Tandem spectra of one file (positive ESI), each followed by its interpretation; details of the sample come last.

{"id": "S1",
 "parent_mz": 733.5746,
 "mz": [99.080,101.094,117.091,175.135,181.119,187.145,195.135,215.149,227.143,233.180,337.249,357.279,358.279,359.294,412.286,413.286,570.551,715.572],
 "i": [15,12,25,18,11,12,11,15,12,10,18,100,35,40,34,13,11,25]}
The ion is C48H77O5+. A better scan would help confirm this. Retention 8.9 min.

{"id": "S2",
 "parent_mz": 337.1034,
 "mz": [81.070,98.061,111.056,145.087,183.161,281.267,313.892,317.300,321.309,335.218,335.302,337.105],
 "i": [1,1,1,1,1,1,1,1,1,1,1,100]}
Tentative composition C18H18NaO5+. A better scan would help confirm this. Retention 8.1 min.

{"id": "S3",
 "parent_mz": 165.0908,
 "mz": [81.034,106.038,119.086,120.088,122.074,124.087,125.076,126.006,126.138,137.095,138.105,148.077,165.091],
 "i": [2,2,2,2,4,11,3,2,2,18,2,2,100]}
The ion is C10H13O2+. A better scan would help confirm this. Retention 8.0 min.

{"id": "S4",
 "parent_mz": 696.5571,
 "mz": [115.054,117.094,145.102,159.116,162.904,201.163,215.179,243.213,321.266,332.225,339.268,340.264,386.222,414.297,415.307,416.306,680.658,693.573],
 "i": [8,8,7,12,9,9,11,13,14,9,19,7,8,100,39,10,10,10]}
Tentative composition C44H74NO5+. A better scan would help confirm this. Retention 9.6 min.

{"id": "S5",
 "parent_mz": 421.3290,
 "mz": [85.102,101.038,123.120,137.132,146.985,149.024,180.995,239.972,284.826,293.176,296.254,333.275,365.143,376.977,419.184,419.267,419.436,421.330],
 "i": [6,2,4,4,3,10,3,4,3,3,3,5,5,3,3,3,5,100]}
Small ions: 137.132 C10H17+, 101.038 C8H5+, 85.102 C6H13+. Retention 8.7 min.

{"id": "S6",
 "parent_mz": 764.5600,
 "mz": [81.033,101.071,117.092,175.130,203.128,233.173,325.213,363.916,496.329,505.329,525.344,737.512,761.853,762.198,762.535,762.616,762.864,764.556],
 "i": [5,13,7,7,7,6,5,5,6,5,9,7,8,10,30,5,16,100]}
Small ions: 117.092 C6H13O2+, 101.071 C4H9N2O+. Retention 9.0 min.

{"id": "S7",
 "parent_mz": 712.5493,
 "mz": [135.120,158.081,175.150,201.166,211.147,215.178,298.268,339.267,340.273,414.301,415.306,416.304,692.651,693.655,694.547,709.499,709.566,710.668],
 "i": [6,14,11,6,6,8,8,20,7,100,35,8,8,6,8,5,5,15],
 "ion": ["","C7H12NO3+","","","C16H19+","C16H23+","","C24H35O+","","C26H40NO3+","","","","","","","",""]}
[M+H]+ of C44H73NO6; a weak lead is CCCCCC=CCC=CCCCCCCCC(=O)OC1CCC2(C)C(CCC3C2CC(O)C2(C)C(C(C)CCC(=O)NCC(=O)O)CCC32)C1 or something close to it. A better scan would help confirm this. (p = 0.54). Retention 9.1 min.
Chance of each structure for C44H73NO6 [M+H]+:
- CCCCCC=CCC=CCCCCCCCC(=O)OC1CCC2(C)C(CCC3C2CC(O)C2(C)C(C(C)CCC(=O)NCC(=O)O)CCC32)C1: 0.54
- other: 0.46

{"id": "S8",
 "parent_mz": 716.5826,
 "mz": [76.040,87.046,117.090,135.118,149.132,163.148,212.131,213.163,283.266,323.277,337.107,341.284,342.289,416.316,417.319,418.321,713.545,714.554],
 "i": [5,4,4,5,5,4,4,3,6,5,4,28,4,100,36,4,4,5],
 "ion": ["C2H6NO2+","","","","C11H17+","C12H19+","","","","","","C24H37O+","","C26H42NO3+","","","",""]}
C44H78NO6+; most likely C44H77NO6 as [M+H]+. No structure assigned. Class: Steroids and steroid derivatives. (p = 0.87). Retention 9.0 min.
Chance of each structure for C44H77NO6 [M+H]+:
- CCCCCCC(O)CCCCCCCCCCC(=O)OC1CCC2(C)C(CCC3C2CCC2(C)C(C(C)CCC(=O)NCC(=O)O)CCC32)C1 (in silico): 0.17
- other: 0.83

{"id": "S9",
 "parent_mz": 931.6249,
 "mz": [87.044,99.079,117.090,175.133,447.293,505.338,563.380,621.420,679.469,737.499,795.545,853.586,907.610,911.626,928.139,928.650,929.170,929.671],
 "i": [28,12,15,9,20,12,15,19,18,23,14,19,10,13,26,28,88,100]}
Tentative composition C52H87N2O12+. Retention 9.6 min.

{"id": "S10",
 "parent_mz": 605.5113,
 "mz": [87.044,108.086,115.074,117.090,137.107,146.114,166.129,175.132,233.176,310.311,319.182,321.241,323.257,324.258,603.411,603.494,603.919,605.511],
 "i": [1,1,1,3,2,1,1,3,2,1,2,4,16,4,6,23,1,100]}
Tentative composition C36H70NaO5+. Retention 9.5 min.

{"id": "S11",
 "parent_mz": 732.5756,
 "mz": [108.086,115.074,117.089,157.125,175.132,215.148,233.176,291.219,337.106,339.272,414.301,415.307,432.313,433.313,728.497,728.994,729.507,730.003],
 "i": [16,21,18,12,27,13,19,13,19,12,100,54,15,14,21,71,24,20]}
Tentative composition C44H78NO7+. Retention 8.3 min.

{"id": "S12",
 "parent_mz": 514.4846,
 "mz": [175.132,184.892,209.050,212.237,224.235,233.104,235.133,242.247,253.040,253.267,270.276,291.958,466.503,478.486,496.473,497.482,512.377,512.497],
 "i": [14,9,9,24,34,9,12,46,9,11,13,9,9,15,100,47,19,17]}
Mass differences fit H2O to 496.473. Ranked ion formulas (unconfirmed): C31H64NO4+ 0.92. If right, neutral C31H63NO4, [M+H]+. Assuming C31H64NO4+: peaks explained: 496.473 C31H62NO3+, 242.247 C15H32NO+, 212.237 C14H30N+. Retention 8.8 min.

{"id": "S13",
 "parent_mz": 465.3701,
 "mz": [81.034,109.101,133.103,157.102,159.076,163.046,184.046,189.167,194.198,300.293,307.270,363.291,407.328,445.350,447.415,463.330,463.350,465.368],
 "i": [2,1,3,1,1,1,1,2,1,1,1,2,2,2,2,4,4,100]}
Tentative composition C30H50NaO2+. A better scan would help confirm this. Retention 8.6 min.

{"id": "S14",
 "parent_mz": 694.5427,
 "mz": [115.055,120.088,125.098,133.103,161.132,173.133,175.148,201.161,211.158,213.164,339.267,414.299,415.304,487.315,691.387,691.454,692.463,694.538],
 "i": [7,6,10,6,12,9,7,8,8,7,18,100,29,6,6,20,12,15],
 "ion": ["","","","","C12H17+","","C13H19+","","","C16H21+","C24H35O+","C26H40NO3+","","","","","","C44H72NO5+ precursor"]}
Tentative composition C44H72NO5+. A better scan would help confirm this. (p = 0.87). Retention 9.2 min.

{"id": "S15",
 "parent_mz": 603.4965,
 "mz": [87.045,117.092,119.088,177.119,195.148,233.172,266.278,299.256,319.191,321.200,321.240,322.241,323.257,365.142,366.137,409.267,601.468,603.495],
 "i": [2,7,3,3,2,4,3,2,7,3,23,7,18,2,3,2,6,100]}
The ion is C36H68NaO5+. A better scan would help confirm this. Retention 9.5 min.

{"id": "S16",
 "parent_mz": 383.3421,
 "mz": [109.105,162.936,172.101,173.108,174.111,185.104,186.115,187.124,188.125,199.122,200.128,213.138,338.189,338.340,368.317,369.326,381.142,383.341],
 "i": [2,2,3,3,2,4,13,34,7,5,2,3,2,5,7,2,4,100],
 "ion": ["","","","C11H13N2+","","","C12H14N2+•","C12H15N2+","","C13H15N2+","","C14H17N2+","","","C25H40N2+•","C25H41N2+ (CH2 lost)","","C26H43N2+ precursor"]}
Tentative composition C26H43N2+. A better scan would help confirm this. (p = 0.81). Retention 9.8 min.

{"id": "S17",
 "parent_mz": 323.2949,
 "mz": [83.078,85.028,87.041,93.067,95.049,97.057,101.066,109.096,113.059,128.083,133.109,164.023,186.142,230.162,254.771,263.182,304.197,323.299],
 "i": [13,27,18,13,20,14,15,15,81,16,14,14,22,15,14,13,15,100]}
Small ions: 95.049 C6H7O+, 85.028 C4H5O2+. Ranked ion formulas (unconfirmed): C21H39O2+ 0.17. Retention 7.9 min.

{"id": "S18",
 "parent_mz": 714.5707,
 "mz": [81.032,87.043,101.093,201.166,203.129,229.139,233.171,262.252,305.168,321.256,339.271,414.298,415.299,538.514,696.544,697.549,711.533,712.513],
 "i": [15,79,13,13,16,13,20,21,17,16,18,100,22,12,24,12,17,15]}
Tentative composition C44H76NO6+. A better scan would help confirm this. Retention 8.6 min.

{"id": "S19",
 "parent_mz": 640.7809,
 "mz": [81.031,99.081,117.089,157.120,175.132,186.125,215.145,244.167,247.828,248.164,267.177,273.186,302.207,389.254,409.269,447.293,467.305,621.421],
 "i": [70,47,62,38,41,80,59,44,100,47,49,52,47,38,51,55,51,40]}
Small ions: 99.081 C6H11O+. Retention 9.8 min.

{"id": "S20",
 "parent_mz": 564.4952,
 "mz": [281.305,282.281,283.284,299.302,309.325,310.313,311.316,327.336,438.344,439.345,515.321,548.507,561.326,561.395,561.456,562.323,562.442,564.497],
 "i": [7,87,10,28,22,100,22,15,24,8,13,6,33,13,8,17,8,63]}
Tentative composition C35H66NO4+. A better scan would help confirm this. Retention 9.4 min.

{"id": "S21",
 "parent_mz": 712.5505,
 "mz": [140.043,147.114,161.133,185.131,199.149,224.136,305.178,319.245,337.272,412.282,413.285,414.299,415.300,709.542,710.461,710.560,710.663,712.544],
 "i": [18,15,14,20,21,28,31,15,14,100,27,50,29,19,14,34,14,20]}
Tentative composition C44H74NO6+. A better scan would help confirm this. Retention 8.8 min.

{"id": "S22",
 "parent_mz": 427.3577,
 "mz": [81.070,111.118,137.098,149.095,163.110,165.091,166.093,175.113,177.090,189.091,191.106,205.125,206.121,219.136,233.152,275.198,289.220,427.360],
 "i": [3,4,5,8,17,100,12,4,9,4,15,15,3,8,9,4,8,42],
 "ion": ["","","","C10H13O+","","C10H13O2+","","","C11H13O2+","C12H13O2+","C12H15O2+","","","","","","","C29H47O2+ precursor"]}
The ion is C29H47O2+. Class: Prenol lipids. A better scan would help confirm this. (p = 0.92). Retention 9.2 min.
Chance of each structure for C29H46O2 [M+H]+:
- CC(C)=CCCC(C)=CCCC(C)CCCC1(C)CCc2c(C)c(O)c(C)c(C)c2O1: 0.39
- other: 0.61

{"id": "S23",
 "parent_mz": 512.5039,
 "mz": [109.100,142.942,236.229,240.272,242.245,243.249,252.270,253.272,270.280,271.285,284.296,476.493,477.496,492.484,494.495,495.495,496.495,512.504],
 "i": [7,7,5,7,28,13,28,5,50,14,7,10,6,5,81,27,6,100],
 "ion": ["C8H13+","","","","","","","","C17H36NO+","","C18H38NO+","","","","C32H64NO2+ (H2O lost)","","","C32H66NO3+ precursor"]}
C32H66NO3+; most likely C32H65NO3 as [M+H]+. No structure assigned. A better scan would help confirm this. (p = 0.70). Retention 9.4 min.

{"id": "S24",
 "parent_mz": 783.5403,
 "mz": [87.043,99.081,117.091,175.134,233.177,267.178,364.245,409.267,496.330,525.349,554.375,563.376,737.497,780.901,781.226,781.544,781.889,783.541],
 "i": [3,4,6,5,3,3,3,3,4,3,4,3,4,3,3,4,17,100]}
Mass differences fit C2H6O to 737.497. Small ions: 99.081 C6H11O+. Retention 9.8 min.

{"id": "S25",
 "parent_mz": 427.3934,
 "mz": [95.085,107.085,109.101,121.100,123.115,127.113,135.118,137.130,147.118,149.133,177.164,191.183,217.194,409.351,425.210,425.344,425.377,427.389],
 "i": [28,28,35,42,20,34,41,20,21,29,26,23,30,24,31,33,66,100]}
Small ions: 149.133 C11H17+, 121.100 C9H13+, 109.101 C8H13+, 107.085 C8H11+, 95.085 C7H11+. Retention 8.6 min.

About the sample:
Species: Homo sapiens
Acquired on: maXis
Preparation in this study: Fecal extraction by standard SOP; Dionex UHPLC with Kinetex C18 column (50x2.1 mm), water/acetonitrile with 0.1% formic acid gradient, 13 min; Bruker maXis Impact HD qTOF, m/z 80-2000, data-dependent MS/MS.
Run details: material: feces
Title: Danone fermentation study
